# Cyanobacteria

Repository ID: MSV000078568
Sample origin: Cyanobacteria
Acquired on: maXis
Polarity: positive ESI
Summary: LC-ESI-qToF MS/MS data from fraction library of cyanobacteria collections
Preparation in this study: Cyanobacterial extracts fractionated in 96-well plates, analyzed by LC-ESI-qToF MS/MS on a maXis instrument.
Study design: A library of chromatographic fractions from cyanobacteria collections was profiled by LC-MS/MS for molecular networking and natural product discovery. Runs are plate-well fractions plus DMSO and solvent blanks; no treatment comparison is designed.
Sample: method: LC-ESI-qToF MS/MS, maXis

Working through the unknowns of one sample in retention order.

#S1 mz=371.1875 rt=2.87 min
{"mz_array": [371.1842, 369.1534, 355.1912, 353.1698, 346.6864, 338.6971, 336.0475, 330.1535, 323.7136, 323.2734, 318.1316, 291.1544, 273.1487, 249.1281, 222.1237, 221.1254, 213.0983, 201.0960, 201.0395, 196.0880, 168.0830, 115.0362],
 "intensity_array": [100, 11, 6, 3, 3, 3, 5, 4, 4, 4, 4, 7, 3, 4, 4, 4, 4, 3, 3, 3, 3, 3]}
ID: Ion formula probably C20H28NaO5+. This scan alone may not settle the call.

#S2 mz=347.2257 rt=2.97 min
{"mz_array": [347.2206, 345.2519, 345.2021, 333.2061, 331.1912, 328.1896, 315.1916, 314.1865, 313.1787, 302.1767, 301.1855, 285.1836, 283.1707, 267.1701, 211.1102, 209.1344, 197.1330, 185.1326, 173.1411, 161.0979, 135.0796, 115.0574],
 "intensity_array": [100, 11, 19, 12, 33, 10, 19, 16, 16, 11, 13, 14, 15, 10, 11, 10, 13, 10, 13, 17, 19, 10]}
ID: Ion formula probably C21H31O4+. This scan alone may not settle the call.

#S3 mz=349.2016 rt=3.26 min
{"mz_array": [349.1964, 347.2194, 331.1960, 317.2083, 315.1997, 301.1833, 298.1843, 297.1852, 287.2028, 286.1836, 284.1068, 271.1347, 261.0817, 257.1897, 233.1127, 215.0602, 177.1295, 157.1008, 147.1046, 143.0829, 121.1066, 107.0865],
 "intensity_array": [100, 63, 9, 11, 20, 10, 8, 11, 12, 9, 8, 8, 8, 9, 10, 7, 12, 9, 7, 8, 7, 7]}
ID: Ion formula probably C20H29O5+.

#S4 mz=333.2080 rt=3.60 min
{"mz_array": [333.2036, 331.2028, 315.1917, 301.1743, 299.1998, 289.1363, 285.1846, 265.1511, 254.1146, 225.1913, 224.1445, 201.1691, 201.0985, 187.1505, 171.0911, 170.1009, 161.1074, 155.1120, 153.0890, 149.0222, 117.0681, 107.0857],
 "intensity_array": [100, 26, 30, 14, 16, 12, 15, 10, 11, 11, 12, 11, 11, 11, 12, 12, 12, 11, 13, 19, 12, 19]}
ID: Ion formula probably C20H29O4+. This scan alone may not settle the call.

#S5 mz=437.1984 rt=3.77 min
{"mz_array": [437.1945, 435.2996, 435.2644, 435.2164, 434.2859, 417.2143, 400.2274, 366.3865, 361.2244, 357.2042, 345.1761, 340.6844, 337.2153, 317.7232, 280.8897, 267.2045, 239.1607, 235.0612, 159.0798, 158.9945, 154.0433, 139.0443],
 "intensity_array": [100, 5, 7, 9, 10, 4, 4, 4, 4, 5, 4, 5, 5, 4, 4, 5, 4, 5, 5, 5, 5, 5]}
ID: Ion formula probably C24H30NaO6+. This ion alone may not settle the call.

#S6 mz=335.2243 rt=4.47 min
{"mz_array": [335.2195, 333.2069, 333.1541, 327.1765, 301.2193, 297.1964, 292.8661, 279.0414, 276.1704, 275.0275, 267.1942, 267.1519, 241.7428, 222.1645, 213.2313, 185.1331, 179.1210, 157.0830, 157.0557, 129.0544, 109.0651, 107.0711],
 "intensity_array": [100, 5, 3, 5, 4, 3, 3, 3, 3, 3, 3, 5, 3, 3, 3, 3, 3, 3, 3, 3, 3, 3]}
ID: Ion formula probably C20H31O4+. This scan alone may not settle the call.

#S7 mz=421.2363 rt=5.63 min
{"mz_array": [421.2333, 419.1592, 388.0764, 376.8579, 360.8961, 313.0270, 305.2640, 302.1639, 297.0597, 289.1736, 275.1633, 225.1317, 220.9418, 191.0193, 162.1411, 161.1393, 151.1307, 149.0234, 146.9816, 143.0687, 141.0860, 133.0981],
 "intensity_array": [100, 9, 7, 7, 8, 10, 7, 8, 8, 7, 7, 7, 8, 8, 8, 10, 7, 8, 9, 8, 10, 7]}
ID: Ion formula probably C18H39NaO7P+. This scan alone may not settle the call.

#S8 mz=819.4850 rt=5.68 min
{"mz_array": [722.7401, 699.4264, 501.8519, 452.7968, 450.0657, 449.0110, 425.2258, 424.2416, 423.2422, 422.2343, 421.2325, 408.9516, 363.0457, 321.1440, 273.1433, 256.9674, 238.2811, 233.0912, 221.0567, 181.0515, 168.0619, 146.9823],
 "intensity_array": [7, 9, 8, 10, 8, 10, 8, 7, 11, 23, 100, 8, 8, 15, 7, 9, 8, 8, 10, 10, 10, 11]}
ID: Ion formula probably C36H78NaO14P2+. This scan alone may not settle the call. Confidence 0.79.
Chance of each structure for C18H39O7P [2M+Na]+: Tri(butoxyethyl)phosphate, CCCCOCCOP(=O)(OCCOCCCC)OCCOCCCC, p=30%; something else, p=70%

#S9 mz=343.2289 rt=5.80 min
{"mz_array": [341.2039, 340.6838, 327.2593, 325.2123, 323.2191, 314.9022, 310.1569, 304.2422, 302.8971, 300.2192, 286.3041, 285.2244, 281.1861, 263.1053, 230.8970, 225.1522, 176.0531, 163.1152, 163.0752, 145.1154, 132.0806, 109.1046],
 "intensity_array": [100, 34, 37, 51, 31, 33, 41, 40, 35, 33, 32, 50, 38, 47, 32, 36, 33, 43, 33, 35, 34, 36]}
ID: Ion formula probably C22H31O3+. This scan alone may not settle the call.

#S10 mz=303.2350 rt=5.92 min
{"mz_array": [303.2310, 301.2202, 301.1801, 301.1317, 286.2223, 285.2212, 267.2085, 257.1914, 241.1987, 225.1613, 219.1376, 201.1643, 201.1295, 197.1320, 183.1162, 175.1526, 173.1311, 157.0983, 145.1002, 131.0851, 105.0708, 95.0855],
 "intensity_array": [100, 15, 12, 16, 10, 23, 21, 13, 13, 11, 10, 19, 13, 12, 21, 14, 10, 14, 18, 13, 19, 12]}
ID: Ion formula probably C20H31O2+. This scan alone may not settle the call.

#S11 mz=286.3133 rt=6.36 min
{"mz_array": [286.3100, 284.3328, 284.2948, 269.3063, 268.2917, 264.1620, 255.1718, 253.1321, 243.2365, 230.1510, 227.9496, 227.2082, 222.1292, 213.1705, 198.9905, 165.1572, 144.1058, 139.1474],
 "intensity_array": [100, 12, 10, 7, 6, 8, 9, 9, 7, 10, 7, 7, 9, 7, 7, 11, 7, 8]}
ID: Ion formula probably C18H40NO+. This scan alone may not settle the call.

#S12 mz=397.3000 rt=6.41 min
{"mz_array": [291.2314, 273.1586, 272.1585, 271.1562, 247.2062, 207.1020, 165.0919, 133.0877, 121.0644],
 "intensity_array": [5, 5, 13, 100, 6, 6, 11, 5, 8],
 "ion": ["C19H31O2+ (loss of C4H10O3)", "", "", "C14H23O5+ (loss of C9H18)", "C17H27O+ (loss of C6H14O4)", "C12H15O3+ (loss of C11H26O2)", "C10H13O2+", "", "C8H9O+"]}
ID: [M+H]+ of C23H40O5; a weak lead is CCCCCCC(C)(C)c1ccc(OCCOCCOCCOCCO)cc1 or something close to it. Confidence 0.50.
Chance of each structure for C23H40O5 [M+H]+: CCCCCCC(C)(C)c1ccc(OCCOCCOCCOCCO)cc1, p=38%; CCCC(C)(CC(C)C)c1ccc(OCCOCCOCCOCCO)cc1, p=5%; CCC(C)CCC(CC)c1ccc(OCCOCCOCCOCCO)cc1, p=4%; something else, p=53%

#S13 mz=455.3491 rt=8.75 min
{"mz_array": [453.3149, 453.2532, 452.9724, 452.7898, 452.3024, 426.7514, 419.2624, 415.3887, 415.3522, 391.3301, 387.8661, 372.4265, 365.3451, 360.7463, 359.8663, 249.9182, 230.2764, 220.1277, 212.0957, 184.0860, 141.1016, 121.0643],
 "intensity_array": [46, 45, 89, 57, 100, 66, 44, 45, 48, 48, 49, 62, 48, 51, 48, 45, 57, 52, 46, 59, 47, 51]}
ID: Ion formula probably C30H47O3+. This scan alone may not settle the call.

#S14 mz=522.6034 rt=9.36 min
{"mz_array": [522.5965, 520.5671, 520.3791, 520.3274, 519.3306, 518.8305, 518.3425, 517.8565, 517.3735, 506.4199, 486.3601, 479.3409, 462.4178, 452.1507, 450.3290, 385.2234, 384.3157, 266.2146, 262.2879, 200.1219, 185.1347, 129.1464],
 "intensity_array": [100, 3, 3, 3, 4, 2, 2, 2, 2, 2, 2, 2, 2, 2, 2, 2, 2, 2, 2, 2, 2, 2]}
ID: Ion formula probably C36H76N+. This scan alone may not settle the call.

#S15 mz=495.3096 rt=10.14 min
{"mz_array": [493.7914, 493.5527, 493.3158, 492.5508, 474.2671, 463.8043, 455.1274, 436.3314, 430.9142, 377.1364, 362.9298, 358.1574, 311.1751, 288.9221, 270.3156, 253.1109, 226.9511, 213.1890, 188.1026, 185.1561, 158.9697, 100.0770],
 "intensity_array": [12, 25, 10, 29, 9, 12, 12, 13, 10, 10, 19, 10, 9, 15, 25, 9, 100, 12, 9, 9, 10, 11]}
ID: Ion formula probably C29H44NaO5+. This ion alone may not settle the call.

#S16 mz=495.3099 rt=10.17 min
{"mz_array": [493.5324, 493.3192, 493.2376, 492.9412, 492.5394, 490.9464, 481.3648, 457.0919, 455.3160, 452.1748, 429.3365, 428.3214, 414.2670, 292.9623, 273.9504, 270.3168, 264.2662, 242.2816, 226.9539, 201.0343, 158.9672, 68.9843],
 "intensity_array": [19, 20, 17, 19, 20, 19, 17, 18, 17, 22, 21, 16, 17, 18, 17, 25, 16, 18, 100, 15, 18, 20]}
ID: Ion formula probably C29H44NaO5+. This ion alone may not settle the call.

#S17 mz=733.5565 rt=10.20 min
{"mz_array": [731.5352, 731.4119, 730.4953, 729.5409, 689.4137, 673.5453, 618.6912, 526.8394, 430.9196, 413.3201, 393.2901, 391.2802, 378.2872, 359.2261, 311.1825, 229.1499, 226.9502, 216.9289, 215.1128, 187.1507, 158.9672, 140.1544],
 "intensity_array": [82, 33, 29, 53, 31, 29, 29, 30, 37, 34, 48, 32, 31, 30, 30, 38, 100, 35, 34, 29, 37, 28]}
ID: Ion formula probably C40H79NO8P+. The selected precursor is its M+1 isotope peak.

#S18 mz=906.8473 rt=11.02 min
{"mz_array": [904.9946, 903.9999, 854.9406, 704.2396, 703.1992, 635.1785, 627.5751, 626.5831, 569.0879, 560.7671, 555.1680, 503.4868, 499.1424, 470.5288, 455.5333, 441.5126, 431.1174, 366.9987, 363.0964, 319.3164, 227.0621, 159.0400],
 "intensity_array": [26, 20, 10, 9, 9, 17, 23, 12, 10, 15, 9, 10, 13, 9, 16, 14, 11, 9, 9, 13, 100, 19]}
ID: Ion formula probably C57H112NO6+. Some main peaks are unassigned, so the spectrum may be mixed.

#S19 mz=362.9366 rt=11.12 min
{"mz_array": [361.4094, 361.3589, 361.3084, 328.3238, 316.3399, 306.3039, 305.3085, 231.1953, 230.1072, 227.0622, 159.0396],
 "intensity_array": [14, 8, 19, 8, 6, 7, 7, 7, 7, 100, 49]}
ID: Reads as inorganic or metal-containing ion. This scan alone may not settle the call. Confidence 0.67.

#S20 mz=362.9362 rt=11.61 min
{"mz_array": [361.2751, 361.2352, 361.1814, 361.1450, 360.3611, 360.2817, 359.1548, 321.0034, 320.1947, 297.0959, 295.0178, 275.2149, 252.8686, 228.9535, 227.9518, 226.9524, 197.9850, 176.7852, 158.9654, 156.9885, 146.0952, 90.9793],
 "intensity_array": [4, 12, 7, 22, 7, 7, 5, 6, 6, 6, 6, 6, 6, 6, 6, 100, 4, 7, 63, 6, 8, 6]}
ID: Reads as inorganic or metal-containing ion. Confidence 0.80.

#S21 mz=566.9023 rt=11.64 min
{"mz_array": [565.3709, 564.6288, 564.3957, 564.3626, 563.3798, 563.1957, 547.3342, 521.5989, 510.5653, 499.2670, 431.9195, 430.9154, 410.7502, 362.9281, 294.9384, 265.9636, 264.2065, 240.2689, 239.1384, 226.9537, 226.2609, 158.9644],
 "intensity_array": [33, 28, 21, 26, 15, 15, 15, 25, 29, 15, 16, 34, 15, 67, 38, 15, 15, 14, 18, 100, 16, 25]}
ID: Reads as inorganic or metal-containing ion. This scan alone may not settle the call. Confidence 0.67.

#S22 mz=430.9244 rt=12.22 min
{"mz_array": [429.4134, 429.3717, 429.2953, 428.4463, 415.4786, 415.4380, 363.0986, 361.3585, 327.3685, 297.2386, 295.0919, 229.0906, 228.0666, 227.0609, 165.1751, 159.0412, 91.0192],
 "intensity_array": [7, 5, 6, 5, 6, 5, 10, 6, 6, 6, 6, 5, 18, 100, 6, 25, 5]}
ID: Reads as inorganic or metal-containing ion. This scan alone may not settle the call. Confidence 0.57.

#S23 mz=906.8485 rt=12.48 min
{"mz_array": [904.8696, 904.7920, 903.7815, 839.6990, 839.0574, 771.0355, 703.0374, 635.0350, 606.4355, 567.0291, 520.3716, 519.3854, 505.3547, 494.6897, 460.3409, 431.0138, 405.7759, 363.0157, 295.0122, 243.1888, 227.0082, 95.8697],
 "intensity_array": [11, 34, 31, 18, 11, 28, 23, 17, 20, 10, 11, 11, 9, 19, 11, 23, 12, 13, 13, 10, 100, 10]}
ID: Ion formula probably C57H112NO6+. This scan alone may not settle the call. Some main peaks are unassigned, so the spectrum may be mixed.

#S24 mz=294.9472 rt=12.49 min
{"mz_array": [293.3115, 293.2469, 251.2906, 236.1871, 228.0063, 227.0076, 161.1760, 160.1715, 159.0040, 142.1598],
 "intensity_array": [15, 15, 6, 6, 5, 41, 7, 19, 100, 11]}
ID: Reads as inorganic or metal-containing ion. This scan alone may not settle the call. Confidence 0.70.
